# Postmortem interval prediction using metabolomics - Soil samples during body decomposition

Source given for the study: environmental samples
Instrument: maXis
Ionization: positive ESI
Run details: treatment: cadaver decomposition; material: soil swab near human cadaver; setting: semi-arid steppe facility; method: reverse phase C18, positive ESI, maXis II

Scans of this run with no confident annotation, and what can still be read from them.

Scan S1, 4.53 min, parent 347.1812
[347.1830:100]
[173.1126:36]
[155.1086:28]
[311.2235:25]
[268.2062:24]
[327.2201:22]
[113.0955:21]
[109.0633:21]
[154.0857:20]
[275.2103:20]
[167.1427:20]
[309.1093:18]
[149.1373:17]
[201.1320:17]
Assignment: Best ion formula, uncertain: C18H28NaO5+. Another ion of the same compound would help confirm this. Some main peaks are unassigned, so the spectrum may be mixed.

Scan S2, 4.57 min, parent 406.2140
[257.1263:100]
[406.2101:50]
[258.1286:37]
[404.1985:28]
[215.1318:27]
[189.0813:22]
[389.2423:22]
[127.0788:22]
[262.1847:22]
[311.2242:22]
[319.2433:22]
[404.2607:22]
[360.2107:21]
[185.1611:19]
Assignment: Mass differences fit CH2O2 to 360.2107. No formula scored well. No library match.

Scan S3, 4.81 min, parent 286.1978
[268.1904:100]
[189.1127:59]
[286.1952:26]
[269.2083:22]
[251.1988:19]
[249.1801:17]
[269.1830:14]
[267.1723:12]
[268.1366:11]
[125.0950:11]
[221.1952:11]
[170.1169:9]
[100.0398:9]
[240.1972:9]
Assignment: Best ion formula, uncertain: C15H28NO4+. This scan alone may not settle the call. (p = 0.79).
Peak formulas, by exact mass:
m/z 100.0398 C4H6NO2+ loss of C11H22O2
m/z 125.0950 C8H13O+ loss of C7H15NO3
m/z 170.1169 C9H16NO2+ loss of C6H12O2
m/z 189.1127 C9H17O4+ loss of C6H11N
m/z 240.1972 C14H26NO2+ loss of CH2O2
m/z 268.1904 C15H26NO3+ loss of H2O

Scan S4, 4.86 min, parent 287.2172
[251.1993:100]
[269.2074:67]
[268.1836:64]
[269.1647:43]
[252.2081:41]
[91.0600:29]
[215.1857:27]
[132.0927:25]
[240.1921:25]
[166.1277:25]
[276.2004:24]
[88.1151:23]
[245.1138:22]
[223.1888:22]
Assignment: Mass differences fit H2O to 269.2074, 2 H2O to 251.1993. No formula scored well. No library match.

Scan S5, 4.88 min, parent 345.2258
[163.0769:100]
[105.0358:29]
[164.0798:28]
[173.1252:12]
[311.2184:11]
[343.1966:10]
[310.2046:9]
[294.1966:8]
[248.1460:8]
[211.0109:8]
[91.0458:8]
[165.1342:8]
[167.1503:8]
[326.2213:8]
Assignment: No formula scored well. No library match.

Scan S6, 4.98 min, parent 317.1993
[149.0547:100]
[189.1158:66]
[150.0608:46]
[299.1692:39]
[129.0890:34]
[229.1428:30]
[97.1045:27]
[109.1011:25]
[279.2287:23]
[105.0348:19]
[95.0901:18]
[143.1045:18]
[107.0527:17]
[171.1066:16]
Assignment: No formula scored well. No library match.

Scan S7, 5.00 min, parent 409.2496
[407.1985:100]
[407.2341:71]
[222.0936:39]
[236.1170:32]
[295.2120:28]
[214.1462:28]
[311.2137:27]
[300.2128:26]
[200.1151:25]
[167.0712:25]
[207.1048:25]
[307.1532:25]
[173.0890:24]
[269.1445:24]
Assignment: No formula scored well. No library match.

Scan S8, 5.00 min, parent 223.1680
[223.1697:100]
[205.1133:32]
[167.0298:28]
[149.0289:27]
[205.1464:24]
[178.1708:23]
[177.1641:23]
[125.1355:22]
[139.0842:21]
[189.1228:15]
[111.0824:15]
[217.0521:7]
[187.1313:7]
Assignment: Best ion formula, uncertain: C14H23O2+. Another ion of the same compound would help confirm this.

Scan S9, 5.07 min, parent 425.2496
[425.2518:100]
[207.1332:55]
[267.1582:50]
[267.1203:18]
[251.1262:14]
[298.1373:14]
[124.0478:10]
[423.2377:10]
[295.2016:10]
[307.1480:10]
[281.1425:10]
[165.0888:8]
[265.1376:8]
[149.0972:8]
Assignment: No formula scored well. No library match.

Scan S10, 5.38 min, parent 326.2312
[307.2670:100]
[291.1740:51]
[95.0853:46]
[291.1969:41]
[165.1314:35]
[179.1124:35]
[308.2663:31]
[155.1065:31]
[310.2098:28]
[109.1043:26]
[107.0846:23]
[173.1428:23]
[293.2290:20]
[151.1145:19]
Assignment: Best ion formula, uncertain: C18H32NO4+. Some main peaks are unassigned, so the spectrum may be mixed.

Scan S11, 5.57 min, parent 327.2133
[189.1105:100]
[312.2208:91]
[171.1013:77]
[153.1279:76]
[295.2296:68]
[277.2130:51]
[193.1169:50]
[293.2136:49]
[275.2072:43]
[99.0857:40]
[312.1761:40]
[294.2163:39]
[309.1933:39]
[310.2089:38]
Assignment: No formula scored well. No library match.

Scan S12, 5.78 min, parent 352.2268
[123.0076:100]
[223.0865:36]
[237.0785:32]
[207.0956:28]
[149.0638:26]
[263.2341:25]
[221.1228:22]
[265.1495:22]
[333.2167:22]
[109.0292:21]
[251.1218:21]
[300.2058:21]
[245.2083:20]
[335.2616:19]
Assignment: No formula scored well. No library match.

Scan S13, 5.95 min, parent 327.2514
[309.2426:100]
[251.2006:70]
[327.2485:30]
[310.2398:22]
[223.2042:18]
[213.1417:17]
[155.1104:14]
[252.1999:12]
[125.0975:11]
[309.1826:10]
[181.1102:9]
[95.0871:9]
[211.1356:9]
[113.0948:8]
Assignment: Best ion formula, uncertain: C19H35O4+. (p = 0.59).
Peak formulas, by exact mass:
m/z 95.0871 C7H11+
m/z 113.0948 C7H13O+
m/z 125.0975 C8H13O+
m/z 223.2042 C15H27O+ loss of C4H8O3
m/z 251.2006 C16H27O2+ loss of C3H8O2
m/z 309.2426 C19H33O3+ loss of H2O

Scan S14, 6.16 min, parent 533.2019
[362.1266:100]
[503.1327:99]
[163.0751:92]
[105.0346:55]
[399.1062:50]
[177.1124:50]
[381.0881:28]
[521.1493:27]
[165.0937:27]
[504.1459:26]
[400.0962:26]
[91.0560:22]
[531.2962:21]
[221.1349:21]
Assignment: No formula scored well. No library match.

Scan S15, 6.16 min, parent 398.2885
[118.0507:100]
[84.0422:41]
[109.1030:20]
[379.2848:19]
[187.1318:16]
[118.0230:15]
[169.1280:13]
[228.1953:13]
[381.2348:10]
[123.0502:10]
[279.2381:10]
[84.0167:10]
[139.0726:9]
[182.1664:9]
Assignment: Best ion formula, uncertain: C22H40NO5+. (p = 0.54).
Peak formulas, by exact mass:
m/z 109.1030 C8H13+
m/z 118.0507 C4H8NO3+
m/z 187.1318 C10H19O3+
m/z 228.1953 C13H26NO2+ loss of C9H14O3

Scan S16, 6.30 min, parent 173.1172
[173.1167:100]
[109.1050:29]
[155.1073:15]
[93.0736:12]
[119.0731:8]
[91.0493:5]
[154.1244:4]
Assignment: Likely formula C9H16O3 ([M+H]+, ion C9H17O3+).

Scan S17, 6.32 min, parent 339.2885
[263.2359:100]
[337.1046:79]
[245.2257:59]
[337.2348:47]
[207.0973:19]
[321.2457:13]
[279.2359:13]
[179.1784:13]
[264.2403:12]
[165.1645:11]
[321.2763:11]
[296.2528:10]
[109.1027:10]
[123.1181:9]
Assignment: Likely the lipid FA 18:2 ester of propylene glycol (C21H38O3, [M+H]+). (p = 0.76).
Peak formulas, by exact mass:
m/z 109.1027 C8H13+
m/z 123.1181 C9H15+
m/z 165.1645 C12H21+ loss of C9H18O3
m/z 179.1784 C13H23+ loss of C8H16O3
m/z 245.2257 C18H29+ loss of C3H10O3
m/z 263.2359 C18H31O+ loss of C3H8O2
m/z 321.2763 C21H37O2+ loss of H2O

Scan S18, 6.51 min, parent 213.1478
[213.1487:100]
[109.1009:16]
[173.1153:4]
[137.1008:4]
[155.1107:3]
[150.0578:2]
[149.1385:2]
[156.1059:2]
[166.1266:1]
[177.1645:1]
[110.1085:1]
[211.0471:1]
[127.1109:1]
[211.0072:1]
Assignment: Best ion formula, uncertain: C12H21O3+. (p = 0.61).
Peak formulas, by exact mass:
m/z 109.1009 C8H13+ loss of C4H8O3
m/z 127.1109 C8H15O+ loss of C4H6O2
m/z 173.1153 C9H17O3+ loss of C3H4
m/z 213.1487 precursor

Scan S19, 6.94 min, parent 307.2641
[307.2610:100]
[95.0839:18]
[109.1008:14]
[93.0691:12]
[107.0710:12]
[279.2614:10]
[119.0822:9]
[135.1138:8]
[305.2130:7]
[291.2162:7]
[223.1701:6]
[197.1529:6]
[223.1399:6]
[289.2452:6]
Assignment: Best ion formula, uncertain: C20H35O2+.

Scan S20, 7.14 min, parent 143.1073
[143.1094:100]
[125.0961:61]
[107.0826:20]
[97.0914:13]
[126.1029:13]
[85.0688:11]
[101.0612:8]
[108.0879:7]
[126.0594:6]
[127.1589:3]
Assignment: Mass differences fit H2O to 125.0961, C3H6 to 101.0612. Small ions: 101.0612 C5H9O2+. No formula scored well. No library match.

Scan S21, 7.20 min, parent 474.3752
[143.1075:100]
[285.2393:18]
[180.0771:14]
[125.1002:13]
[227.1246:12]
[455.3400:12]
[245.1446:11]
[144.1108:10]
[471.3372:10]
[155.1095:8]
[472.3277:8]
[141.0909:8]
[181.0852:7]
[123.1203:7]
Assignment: Best ion formula, uncertain: C26H52NO6+. (p = 0.54).
Peak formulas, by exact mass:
m/z 141.0909 C8H13O2+
m/z 143.1075 C8H15O2+
m/z 181.0852 C10H13O3+
m/z 285.2393 C17H33O3+ loss of C9H19NO3
Candidates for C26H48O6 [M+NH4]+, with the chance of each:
2,10-di(octanoyloxy)decanoic acid, CCCCCCCC(=O)OCCCCCCCCC(OC(=O)CCCCCCC)C(=O)O: 0.08
9-(3-dodecanoyloxy-2,2-dimethylpropoxy)-9-oxononanoic acid, CCCCCCCCCCCC(=O)OCC(C)(C)COC(=O)CCCCCCCC(=O)O: 0.05
something else: 0.87

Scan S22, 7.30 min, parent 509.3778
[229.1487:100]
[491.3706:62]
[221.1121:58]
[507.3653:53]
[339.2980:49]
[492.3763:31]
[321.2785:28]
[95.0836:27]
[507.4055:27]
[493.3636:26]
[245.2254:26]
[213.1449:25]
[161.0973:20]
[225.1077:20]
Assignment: Mass differences fit H2O to 491.3706. No formula scored well. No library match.

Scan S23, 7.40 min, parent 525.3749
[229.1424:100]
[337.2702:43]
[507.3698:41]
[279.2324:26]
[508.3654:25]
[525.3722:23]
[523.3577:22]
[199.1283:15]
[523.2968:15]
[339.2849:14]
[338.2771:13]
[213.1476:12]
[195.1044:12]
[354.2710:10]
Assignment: Mass differences fit H2O to 507.3698. No formula scored well. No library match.

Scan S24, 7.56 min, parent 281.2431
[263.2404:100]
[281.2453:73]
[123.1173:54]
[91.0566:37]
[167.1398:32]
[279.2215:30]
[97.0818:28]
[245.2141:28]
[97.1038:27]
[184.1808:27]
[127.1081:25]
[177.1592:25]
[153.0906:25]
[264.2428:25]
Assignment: Best ion formula, uncertain: C18H33O2+. This scan alone may not settle the call. Some main peaks are unassigned, so the spectrum may be mixed.

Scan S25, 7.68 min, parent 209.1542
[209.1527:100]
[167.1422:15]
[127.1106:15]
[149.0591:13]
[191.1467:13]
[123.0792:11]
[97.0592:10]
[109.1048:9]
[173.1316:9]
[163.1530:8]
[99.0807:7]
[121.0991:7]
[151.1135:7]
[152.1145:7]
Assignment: Best ion formula, uncertain: C13H21O2+.

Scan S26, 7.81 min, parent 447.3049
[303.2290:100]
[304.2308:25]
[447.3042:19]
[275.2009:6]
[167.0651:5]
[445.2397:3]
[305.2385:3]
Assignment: Best ion formula, uncertain: C25H44NaO5+. (p = 0.64)

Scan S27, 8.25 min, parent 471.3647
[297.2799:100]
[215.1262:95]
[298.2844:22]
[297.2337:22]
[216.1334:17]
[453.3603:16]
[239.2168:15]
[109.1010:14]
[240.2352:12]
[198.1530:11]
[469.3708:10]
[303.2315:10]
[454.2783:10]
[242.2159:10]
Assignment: No formula scored well. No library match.

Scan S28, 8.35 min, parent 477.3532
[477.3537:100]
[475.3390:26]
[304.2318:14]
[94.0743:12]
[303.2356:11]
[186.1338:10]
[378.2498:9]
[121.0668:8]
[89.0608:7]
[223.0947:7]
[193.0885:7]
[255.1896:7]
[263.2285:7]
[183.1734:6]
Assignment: Small ions: 89.0608 C4H9O2+. Often a marker: 89.0608 (polyethylene glycol unit); isomers are possible. No formula scored well. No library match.

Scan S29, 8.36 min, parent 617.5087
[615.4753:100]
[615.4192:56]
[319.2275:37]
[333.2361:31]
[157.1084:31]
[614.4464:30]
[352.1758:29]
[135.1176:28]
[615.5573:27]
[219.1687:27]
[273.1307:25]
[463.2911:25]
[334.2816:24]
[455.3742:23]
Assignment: Small ions: 135.1176 C10H15+. No formula scored well. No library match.
